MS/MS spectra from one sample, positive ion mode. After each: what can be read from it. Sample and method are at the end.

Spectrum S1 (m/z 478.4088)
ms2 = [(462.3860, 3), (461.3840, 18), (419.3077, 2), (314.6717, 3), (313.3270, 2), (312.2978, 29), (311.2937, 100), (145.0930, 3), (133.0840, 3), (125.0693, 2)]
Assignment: The ion is C26H56NO6+. Much of the strong signal is not assigned to this ion. Eluted at 8.1 min.

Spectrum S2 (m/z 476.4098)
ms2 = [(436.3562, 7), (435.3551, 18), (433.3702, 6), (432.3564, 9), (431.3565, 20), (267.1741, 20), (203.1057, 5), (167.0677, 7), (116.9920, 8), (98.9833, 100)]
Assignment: Best ion formula, uncertain: C30H54NO3+. This scan alone may not settle the call. Much of the strong signal is not assigned to this ion. Eluted at 9.2 min.

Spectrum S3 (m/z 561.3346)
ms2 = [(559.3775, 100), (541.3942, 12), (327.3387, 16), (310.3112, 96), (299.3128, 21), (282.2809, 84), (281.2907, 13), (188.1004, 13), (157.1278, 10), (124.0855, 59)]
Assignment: Formula: undetermined. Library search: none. Eluted at 9.3 min.

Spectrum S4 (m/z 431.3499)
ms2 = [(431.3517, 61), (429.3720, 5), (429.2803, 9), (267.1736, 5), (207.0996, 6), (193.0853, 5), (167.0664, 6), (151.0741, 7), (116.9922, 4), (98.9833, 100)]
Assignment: Best ion formula, uncertain: C28H47O3+. This scan alone may not settle the call. Much of the strong signal is not assigned to this ion. Eluted at 9.1 min.

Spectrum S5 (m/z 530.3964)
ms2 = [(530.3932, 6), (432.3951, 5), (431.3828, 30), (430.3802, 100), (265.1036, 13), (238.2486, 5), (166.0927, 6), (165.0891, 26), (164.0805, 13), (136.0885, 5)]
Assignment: Best ion formula, uncertain: C34H53NNaO2+. This ion alone may not settle the call. (p = 0.68). Eluted at 9.2 min.
Fragment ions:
  165.0891: C8H14NaO2+
  430.3802: C29H50O2+•
  530.3932: precursor

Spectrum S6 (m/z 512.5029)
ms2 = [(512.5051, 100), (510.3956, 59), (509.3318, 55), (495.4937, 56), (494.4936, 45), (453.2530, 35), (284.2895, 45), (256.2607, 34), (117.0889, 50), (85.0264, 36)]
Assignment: Best ion formula, uncertain: C32H66NO3+. Much of the strong signal is not assigned to this ion. Eluted at 9.3 min.

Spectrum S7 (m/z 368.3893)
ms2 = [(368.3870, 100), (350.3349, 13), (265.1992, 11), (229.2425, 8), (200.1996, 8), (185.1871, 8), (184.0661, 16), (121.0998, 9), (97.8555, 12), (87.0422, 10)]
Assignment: Best ion formula, uncertain: C24H50NO+. This scan alone may not settle the call. Eluted at 8.8 min.

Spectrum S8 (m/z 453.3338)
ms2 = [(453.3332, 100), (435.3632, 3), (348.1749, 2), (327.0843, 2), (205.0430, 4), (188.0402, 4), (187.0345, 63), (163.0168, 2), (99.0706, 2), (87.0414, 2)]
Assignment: Best ion formula, uncertain: C30H45O3+. This scan alone may not settle the call. Eluted at 9.2 min.

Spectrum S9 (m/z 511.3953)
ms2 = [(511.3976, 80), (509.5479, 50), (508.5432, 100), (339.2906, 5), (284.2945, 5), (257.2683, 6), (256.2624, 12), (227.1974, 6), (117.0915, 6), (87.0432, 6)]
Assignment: Best ion formula, uncertain: C28H56NaO6+. This scan alone may not settle the call. Much of the strong signal is not assigned to this ion. Eluted at 8.7 min.

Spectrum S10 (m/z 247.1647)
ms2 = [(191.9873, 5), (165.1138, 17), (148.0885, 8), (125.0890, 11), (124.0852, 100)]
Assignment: Best ion formula, uncertain: C12H19N6+. This scan alone may not settle the call. Much of the strong signal is not assigned to this ion. Eluted at 9.3 min.

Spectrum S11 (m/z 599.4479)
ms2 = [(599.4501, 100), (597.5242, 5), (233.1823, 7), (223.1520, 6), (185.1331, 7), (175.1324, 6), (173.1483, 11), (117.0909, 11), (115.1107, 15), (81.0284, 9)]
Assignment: Best ion formula, uncertain: C32H64NaO8+. This scan alone may not settle the call. Eluted at 8.6 min.

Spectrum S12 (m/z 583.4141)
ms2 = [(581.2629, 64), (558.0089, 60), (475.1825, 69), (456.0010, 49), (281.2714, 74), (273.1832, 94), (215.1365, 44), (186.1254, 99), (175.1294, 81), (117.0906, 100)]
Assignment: Best ion formula, uncertain: C40H55O3+. Much of the strong signal is not assigned to this ion. Eluted at 9.0 min.

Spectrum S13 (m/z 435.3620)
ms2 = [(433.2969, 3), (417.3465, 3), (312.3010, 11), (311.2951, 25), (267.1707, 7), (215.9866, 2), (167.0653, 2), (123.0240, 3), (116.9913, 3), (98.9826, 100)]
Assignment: Best ion formula, uncertain: C24H52O4P+. Much of the strong signal is not assigned to this ion. Eluted at 8.2 min.

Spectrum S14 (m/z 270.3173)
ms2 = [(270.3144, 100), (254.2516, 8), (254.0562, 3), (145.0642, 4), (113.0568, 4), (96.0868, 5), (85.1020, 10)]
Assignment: Best ion formula, uncertain: C18H40N+. This scan alone may not settle the call. Eluted at 9.3 min.

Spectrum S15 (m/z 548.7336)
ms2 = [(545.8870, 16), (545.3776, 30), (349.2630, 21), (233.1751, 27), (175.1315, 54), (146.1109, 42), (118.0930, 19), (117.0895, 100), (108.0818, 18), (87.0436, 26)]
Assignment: Fragments with one fitting formula: 87.0436 C4H7O2+. Formula: undetermined. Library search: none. Eluted at 8.8 min.

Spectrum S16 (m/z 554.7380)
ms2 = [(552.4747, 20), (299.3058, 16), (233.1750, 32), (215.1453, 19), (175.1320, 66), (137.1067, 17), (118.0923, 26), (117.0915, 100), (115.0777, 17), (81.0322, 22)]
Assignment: Fragments with one fitting formula: 137.1067 C8H13N2+, 117.0915 C6H13O2+. Formula: undetermined. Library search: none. Eluted at 8.8 min.

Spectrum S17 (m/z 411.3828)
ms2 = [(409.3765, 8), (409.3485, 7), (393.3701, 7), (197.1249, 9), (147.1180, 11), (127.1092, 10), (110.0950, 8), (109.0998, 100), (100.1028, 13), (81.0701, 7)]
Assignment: Best ion formula, uncertain: C26H51O3+. This scan alone may not settle the call. Eluted at 8.3 min.

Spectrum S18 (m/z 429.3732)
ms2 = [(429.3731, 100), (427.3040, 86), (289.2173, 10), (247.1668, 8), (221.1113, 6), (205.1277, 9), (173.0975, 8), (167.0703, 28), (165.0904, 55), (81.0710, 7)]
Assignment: Best ion formula, uncertain: C29H49O2+. Eluted at 9.1 min.

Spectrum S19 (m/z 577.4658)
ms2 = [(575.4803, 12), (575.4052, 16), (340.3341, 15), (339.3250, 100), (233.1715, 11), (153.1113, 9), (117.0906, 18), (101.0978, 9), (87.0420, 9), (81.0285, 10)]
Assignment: Best ion formula, uncertain: C32H65O8+. (p = 0.70). Eluted at 8.6 min.
Fragment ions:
  117.0906: C6H13O2+
  339.3250: C22H43O2+

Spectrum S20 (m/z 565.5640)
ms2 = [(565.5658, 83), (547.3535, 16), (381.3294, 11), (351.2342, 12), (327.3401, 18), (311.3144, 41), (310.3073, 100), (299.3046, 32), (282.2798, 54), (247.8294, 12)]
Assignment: The ion is C36H73N2O2+. This scan alone may not settle the call. Much of the strong signal is not assigned to this ion. Eluted at 8.8 min.

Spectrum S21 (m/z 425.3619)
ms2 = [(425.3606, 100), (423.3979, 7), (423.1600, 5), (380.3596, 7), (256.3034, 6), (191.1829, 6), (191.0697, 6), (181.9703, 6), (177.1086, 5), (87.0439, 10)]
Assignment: Best ion formula, uncertain: C26H49O4+. This scan alone may not settle the call. Eluted at 8.5 min.

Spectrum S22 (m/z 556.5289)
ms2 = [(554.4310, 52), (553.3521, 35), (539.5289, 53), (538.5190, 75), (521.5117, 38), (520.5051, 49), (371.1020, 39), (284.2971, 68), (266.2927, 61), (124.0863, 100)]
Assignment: Mass differences fit H2O to 538.5190, 2 H2O to 520.5051. Fragments with one fitting formula: 124.0863 C6H10N3+. Formula: undetermined. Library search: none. Eluted at 9.3 min.

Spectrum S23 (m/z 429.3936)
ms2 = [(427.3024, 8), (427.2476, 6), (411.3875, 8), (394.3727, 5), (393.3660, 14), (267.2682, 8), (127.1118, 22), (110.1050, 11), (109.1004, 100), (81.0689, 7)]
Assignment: The ion is C26H53O4+. This scan alone may not settle the call. (p = 0.91). Eluted at 8.3 min.
Fragment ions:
  81.0689: C6H9+
  109.1004: C8H13+
  127.1118: C8H15O+
  267.2682: C18H35O+

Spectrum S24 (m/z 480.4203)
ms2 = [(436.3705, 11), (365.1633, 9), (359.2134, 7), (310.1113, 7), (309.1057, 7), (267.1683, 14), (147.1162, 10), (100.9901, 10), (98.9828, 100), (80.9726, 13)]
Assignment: Best ion formula, uncertain: C26H59NO4P+. This scan alone may not settle the call. Eluted at 8.8 min.

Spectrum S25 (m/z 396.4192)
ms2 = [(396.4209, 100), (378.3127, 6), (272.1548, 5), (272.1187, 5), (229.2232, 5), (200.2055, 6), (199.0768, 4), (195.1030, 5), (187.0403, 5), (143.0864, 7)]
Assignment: Best ion formula, uncertain: C26H54NO+. This scan alone may not settle the call. Eluted at 9.4 min.

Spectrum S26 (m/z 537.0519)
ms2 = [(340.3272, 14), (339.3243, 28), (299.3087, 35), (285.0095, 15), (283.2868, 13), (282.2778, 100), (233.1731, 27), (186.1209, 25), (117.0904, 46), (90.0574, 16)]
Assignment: Formula: undetermined. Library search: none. Eluted at 8.6 min.

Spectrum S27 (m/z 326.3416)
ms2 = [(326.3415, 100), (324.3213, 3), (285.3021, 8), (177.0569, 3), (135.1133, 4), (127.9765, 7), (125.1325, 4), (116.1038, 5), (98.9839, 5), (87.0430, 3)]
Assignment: Best ion formula, uncertain: C21H44NO+. Eluted at 8.4 min.

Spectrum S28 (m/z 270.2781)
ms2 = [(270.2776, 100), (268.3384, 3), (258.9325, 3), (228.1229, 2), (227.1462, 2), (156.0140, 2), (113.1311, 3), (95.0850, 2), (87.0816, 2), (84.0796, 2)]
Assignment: The ion is C17H36NO+. This scan alone may not settle the call. Eluted at 8.1 min.

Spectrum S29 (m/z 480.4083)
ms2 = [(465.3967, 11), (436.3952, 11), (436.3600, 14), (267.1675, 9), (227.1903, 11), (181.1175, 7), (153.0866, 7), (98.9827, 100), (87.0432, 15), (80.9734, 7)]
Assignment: Fragments with one fitting formula: 87.0432 C4H7O2+. Formula: undetermined. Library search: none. Eluted at 9.0 min.

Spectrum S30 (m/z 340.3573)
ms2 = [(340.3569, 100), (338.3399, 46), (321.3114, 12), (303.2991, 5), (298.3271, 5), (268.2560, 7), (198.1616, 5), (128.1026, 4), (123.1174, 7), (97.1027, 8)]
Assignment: Best ion formula, uncertain: C22H46NO+. Eluted at 8.5 min.

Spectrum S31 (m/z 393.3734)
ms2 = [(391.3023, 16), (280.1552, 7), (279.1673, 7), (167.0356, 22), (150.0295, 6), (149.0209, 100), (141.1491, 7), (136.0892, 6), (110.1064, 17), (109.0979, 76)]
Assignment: The ion is C26H49O2+. This scan alone may not settle the call. Much of the strong signal is not assigned to this ion. Eluted at 8.3 min.

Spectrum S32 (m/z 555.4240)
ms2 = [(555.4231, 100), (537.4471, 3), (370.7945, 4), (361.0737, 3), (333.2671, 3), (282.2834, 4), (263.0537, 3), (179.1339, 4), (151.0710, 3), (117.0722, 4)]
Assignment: The ion is C30H60NaO7+. This scan alone may not settle the call. Eluted at 8.6 min.

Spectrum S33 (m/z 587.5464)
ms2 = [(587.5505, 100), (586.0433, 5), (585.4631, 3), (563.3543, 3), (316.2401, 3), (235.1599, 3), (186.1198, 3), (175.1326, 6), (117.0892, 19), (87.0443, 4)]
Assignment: Best ion formula, uncertain: C36H72N2NaO2+. This ion alone may not settle the call. Eluted at 8.9 min.

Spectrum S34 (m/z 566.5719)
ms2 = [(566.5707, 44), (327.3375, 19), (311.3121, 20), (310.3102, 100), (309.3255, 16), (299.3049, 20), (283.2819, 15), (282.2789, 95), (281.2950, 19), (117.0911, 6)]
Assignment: Tentatively N-[2-(hexadecanoylamino)ethyl]octadecanamide, CCCCCCCCCCCCCCCCCC(=O)NCCNC(=O)CCCCCCCCCCCCCCC or a related isomer (C36H72N2O2, [M+H]+). The selected precursor is its M+1 isotope peak. (p = 0.63). Eluted at 9.0 min.

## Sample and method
Species: Homo sapiens
Instrument: maXis
Study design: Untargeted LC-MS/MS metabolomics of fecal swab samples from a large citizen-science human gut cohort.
This injection: material: feces; clinical group: healthy; extract: 90% ethanol, resuspended in 50% methanol
Study: AmericanGut3K dataset
